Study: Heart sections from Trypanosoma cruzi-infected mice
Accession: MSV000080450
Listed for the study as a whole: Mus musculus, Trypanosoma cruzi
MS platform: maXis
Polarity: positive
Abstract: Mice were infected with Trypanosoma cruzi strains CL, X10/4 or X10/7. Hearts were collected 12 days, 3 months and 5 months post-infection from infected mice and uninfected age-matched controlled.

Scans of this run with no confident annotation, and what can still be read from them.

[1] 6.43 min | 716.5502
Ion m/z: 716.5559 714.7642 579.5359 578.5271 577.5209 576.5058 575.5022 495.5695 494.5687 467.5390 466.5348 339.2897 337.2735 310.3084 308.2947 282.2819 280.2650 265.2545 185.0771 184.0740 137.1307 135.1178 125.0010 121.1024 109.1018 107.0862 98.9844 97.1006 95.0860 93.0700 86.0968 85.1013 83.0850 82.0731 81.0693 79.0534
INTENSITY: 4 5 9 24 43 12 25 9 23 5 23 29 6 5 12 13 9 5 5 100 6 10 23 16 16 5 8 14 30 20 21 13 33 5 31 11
label: [precursor] - [C37H71O4+] [C33H73NO4P+] [C37H69O4+] - - - [C34H72N+] - [C32H68N+] [C21H39O3+] [C21H37O3+] [C20H40NO+] [C20H38NO+] [C18H36NO+] [C18H34NO+] [C18H33O+] - - - [C10H15+] - [C9H13+] [C8H13+] [C8H11+] [H4O4P+] [C7H13+] [C7H11+] [C7H9+] [C5H12N+] [C6H13+] [C6H11+] - [C6H9+] [C6H7+]
-> A weak lead: PC O-32:2, C40H78NO7P, [M+H]+. This scan alone may not settle the call.

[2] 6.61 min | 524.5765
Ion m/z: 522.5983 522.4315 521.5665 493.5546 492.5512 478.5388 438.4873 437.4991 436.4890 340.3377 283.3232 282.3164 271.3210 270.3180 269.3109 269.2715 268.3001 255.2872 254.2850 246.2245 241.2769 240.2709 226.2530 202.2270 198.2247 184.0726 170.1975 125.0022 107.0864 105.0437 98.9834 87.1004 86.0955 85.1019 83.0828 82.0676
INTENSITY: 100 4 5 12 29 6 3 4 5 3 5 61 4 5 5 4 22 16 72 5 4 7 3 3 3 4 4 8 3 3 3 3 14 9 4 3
label: - - - - [C34H70N+ loss of CH4O] [C33H68N+ loss of C2H6O] - - [C30H62N+ loss of C5H12O] - - [C19H40N+] - [C18H40N+] - - [C18H38N+] - [C17H36N+] - - [C16H34N+] - - - - - - - - - - [C5H12N+] [C6H13+] - -
-> Ion formula C35H74NO+; adduct and structure open.

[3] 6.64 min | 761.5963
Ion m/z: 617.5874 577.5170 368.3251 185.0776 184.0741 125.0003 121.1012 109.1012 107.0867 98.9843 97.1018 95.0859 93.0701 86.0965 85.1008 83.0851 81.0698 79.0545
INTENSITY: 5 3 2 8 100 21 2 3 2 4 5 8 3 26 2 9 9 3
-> Low-mass fragments fit 97.1018 C7H13+, 86.0965 C5H12N+, 83.0851 C6H11+.

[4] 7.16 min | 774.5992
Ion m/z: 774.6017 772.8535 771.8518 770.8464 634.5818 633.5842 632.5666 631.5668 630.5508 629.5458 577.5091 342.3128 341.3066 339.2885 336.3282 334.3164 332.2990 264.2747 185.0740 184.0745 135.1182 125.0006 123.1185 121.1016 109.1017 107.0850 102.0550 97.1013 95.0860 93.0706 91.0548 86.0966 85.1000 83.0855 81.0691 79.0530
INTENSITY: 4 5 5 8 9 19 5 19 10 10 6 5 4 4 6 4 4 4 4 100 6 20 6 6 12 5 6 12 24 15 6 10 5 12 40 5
label: [precursor] - - - [C40H76NO4+] [C41H77O4+] - [C41H75O4+] - - - - - [C21H39O3+] [C22H42NO+] - - - - - [C10H15+] - [C9H15+] [C9H13+] [C8H13+] [C8H11+] [C4H8NO2+] [C7H13+] [C7H11+] [C7H9+] [C7H7+] [C5H12N+] [C6H13+] [C6H11+] [C6H9+] [C6H7+]
-> Ion formula probably C43H85NO8P+.

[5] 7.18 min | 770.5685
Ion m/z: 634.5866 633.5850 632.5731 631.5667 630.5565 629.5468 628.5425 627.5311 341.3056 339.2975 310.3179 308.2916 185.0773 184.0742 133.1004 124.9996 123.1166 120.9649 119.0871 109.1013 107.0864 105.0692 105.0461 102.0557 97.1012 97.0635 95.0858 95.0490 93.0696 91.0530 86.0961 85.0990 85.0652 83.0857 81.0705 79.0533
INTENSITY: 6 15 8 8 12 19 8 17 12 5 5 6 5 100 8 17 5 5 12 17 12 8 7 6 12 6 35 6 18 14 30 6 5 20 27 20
label: - [C41H77O4+] - [C41H75O4+] [C37H77NO4P+] - [C37H75NO4P+] - [C21H41O3+] - - [C20H38NO+] - - [C10H13+] - [C9H15+] - [C9H11+] [C8H13+] [C8H11+] [C8H9+] - [C4H8NO2+] [C7H13+] [C6H9O+] [C7H11+] [C6H7O+] [C7H9+] [C7H7+] [C5H12N+] - [C5H9O+] [C6H11+] [C6H9+] [C6H7+]
-> Ion formula probably C43H81NO8P+.

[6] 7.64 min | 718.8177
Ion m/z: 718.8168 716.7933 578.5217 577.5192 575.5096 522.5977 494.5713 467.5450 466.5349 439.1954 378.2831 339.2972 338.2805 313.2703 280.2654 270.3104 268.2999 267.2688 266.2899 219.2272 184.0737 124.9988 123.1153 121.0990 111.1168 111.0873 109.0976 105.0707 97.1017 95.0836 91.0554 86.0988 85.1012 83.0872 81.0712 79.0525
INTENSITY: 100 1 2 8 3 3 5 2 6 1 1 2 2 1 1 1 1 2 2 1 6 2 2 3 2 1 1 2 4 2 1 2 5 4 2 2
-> Low-mass fragments fit 111.1168 C8H15+, 97.1017 C7H13+, 85.1012 C6H13+, 83.0872 C6H11+, 81.0712 C6H9+.

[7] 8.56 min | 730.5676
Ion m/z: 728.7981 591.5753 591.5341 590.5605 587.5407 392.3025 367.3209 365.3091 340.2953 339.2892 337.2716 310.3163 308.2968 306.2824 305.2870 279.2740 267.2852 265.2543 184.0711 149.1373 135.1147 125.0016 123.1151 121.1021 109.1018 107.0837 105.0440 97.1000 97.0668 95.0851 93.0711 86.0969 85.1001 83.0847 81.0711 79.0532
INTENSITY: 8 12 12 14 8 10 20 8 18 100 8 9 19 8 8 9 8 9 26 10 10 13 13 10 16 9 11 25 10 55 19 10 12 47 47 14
label: - [C39H75O3+] - [C35H77NO3P+] [C39H71O3+] - [C23H43O3+] - - [C21H39O3+] [C21H37O3+] - [C20H38NO+] [C20H36NO+] [C21H37O+] - - [C18H33O+] - - - - [C9H15+] [C9H13+] [C8H13+] - - [C7H13+] [C6H9O+] [C7H11+] [C7H9+] [C5H12N+] [C6H13+] [C6H11+] [C6H9+] [C6H7+]
-> Ion formula probably C41H81NO7P+.
